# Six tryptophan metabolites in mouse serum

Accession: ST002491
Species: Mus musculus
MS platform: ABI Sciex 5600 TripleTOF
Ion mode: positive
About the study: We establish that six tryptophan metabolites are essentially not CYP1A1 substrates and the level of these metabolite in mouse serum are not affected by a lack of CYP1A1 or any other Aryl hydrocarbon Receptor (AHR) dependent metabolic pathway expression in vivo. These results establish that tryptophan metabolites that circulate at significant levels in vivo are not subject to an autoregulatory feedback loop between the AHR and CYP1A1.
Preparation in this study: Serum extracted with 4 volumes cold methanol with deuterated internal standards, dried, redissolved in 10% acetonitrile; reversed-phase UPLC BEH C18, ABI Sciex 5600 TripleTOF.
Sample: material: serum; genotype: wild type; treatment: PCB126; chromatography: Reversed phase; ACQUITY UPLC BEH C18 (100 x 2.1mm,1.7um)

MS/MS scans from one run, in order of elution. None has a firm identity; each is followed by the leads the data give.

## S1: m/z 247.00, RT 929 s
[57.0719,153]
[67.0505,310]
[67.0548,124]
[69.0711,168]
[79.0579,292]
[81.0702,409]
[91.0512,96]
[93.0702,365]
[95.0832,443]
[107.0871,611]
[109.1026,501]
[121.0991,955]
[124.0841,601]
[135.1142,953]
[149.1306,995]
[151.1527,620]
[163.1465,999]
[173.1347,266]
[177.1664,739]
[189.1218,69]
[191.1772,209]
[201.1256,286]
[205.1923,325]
Likely inorganic or metal-containing ion. A better scan would help confirm this. Estimated probability 0.78.

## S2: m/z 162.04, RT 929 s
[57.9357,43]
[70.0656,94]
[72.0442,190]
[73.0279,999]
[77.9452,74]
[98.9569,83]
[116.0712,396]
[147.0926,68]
No annotation.

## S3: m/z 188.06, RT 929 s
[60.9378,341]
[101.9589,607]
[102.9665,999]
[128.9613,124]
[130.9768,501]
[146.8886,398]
Likely inorganic or metal-containing ion. A better scan would help confirm this. Estimated probability 0.78.
